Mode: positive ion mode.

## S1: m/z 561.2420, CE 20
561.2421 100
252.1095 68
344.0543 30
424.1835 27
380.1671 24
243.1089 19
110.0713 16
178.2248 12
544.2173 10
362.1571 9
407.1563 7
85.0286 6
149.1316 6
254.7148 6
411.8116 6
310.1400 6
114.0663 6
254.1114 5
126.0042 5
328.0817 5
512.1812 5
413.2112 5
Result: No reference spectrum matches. Candidate ion formulas, none certain: C24H41N4O7S2+, score 0.15. Low-mass fragments fit 114.0663 C4H8N3O+, 110.0713 C5H8N3+, 85.0286 C4H5O2+. Commonly read as 110.0713 (histidine immonium), though other structures fit.

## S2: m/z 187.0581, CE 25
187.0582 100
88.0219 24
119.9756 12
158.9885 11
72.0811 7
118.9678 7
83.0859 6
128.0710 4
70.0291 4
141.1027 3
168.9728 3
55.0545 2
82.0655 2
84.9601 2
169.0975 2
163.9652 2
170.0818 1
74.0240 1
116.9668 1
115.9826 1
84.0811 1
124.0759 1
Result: Ion formula probably C6H12NaO5+. The call may need more than this one scan.

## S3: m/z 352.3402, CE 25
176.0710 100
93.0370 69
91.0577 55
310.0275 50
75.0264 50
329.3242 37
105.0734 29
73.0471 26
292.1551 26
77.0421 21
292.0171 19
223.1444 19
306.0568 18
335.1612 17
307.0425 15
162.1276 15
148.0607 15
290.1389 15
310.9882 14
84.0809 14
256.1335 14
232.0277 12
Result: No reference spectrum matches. No formula scored well. Low-mass fragments fit 148.0607 C5H10NO4+, 84.0809 C5H10N+.

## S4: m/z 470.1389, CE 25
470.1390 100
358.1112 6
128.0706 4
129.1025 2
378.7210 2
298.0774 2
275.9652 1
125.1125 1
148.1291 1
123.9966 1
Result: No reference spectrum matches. Candidate ion formulas, none certain: C23H24N3O6S+, score 0.35. Low-mass fragments fit 129.1025 C6H13N2O+, 128.0706 C6H10NO2+.

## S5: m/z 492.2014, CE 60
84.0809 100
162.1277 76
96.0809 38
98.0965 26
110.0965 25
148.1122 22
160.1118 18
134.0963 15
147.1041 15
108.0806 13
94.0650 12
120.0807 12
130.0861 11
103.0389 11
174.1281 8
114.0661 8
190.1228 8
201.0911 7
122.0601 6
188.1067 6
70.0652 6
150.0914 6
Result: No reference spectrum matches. Candidate ion formulas, none certain: C28H30NO7+, score 0.21. Low-mass fragments fit 174.1281 C12H16N+, 162.1277 C11H16N+, 150.0914 C9H12NO+, 148.1122 C10H14N+, 134.0963 C9H12N+, 130.0861 C6H12NO2+, 122.0601 C7H8NO+, 120.0807 C8H10N+, 114.0661 C4H8N3O+, 110.0965 C7H12N+, 108.0806 C7H10N+, 103.0389 C4H7O3+, 98.0965 C6H12N+, 96.0809 C6H10N+, 94.0650 C6H8N+, 84.0809 C5H10N+, 70.0652 C4H8N+. Commonly read as 84.0809 (lysine or pipecolate immonium), though other structures fit.

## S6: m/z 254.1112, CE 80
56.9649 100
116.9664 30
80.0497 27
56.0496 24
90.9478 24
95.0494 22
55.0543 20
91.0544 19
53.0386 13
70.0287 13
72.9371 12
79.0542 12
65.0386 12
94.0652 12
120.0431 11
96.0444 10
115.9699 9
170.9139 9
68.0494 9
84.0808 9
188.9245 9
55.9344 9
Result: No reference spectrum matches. No formula scored well. Low-mass fragments fit 96.0444 C5H6NO+, 95.0494 C6H7O+, 94.0652 C6H8N+, 84.0808 C5H10N+, 80.0497 C5H6N+, 70.0287 C3H4NO+, 68.0494 C4H6N+, 65.0386 C5H5+, 56.0496 C3H6N+, 55.0543 C4H7+, 53.0386 C4H5+.

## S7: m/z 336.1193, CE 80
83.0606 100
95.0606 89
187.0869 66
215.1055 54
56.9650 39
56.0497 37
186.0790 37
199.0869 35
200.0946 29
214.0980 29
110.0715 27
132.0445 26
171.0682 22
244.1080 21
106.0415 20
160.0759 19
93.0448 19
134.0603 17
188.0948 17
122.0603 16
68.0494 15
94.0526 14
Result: Ion formula probably C15H18N3O6+.
Assigned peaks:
- 56.0497: C3H6N+
- 68.0494: C4H6N+
- 83.0606: C4H7N2+
- 93.0448: C5H5N2+
- 94.0526: C5H6N2+•
- 95.0606: C5H7N2+
- 106.0415: C7H6O+•
- 110.0715: C5H8N3+
- 122.0603: C7H8NO+
- 132.0445: C8H6NO+
- 134.0603: C8H8NO+
- 160.0759: C10H10NO+
- 171.0682: C11H9NO+•
- 186.0790: C11H10N2O+•
- 187.0869: C11H11N2O+
- 188.0948: C11H12N2O+•
- 199.0869: C12H11N2O+
- 200.0946: C12H12N2O+•
- 214.0980: C12H12N3O+
- 215.1055: C12H13N3O+•
- 244.1080: C13H14N3O2+ (C2H4O4 lost)

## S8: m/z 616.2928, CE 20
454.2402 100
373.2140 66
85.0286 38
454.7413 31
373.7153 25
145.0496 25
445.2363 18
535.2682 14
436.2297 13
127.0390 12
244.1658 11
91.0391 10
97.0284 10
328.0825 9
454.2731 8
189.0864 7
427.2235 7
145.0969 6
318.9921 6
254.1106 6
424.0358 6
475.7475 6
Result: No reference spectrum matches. No formula scored well. Losses from the precursor: C6H10O5 to 454.2402, C6H12O6 to 436.2297. Low-mass fragments fit 145.0496 C6H9O4+, 127.0390 C6H7O3+, 97.0284 C5H5O2+, 91.0391 C3H7O3+, 85.0286 C4H5O2+.

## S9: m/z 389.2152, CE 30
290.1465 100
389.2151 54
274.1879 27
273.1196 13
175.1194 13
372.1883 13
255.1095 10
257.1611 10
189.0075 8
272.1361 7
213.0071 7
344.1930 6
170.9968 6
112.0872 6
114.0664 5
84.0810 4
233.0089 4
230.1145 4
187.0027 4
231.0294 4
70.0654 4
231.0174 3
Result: Ion formula probably C15H29N6O6+.
Chance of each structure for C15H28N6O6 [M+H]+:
- Val-Asp-Arg, CC(C)C(N)C(=O)NC(CC(=O)O)C(=O)NC(CCCN=C(N)N)C(=O)O 0.29
- Val-Arg-Asp, CC(C)C(N)C(=O)NC(CCCN=C(N)N)C(=O)NC(CC(=O)O)C(=O)O 0.11
- none of these 0.60
Assigned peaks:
- 84.0810: C5H10N+
- 112.0872: C5H10N3+
- 114.0664: C4H8N3O+
- 175.1194: C6H15N4O2+
- 255.1095: C10H15N4O4+
- 257.1611: C11H21N4O3+
- 272.1361: C10H18N5O4+
- 273.1196: C10H17N4O5+
- 274.1879: C11H24N5O3+
- 290.1465: C10H20N5O5+ (C5H9NO lost)
- 344.1930: C14H26N5O5+ (CH3NO lost)
- 372.1883: C15H26N5O6+ (NH3 lost)
- 389.2151: C15H29N6O6+ (precursor)

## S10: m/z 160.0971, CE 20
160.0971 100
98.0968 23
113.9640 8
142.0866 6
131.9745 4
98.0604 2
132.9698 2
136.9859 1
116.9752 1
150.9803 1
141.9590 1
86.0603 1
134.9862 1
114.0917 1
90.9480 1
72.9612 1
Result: [M+H]+ of C7H13NO3; best candidate, uncertain: Betonicine, C[N+]1(C)CC(O)CC1C(=O)[O-]. This scan alone may not settle the call.
Chance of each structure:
- Betonicine, C[N+]1(C)CC(O)CC1C(=O)[O-] as [M+H]+ 0.52
- 4-hydroxy-1,1-dimethyl-3-pyrrolidin-1-iumcarboxylic acid, C[N+]1(C)CC(O)C(C(=O)O)C1 as [M]+ 0.03
- none of these 0.45
Assigned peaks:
- 98.0604: C5H8NO+ (C2H6O2 lost)
- 98.0968: C6H12N+ (CH2O3 lost)
- 142.0866: C7H12NO2+ (H2O lost)
- 160.0971: C7H14NO3+ (precursor)

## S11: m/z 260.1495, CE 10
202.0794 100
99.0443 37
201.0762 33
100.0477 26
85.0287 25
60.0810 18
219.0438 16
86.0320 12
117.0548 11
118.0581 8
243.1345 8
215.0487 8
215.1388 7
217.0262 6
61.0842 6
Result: Ion C12H22NO5+, likely [M+H]+ of C12H21NO5; structure open. Much of the strong signal is not assigned to this ion.

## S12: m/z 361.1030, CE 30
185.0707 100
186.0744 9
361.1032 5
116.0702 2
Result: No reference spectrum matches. Candidate ion formulas, none certain: C17H17N2O7+, score 0.13. Losses from the precursor: C6H8O6 to 185.0707.

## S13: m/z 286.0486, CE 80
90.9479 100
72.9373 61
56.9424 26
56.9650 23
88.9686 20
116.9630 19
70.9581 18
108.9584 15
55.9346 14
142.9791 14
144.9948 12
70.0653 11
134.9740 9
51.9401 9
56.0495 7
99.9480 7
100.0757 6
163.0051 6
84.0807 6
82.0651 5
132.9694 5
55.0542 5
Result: Reads as inorganic or metal-containing ion.

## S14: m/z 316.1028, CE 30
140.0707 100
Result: Ion formula probably C13H18NO8+.
Chance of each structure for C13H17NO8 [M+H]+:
- Cc1c(OC2OC(C(=O)O)C(O)C(O)C2O)c(=O)ccn1C 0.37
- none of these 0.63
Assigned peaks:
- 140.0707: C7H10NO2+

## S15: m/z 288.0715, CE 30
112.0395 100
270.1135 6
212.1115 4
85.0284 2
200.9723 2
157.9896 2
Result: Ion C11H14NO8+, likely [M+H]+ of C11H13NO8; structure open.
Assigned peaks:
- 112.0395: C5H6NO2+

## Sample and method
Source given for the study: Homo sapiens
Study: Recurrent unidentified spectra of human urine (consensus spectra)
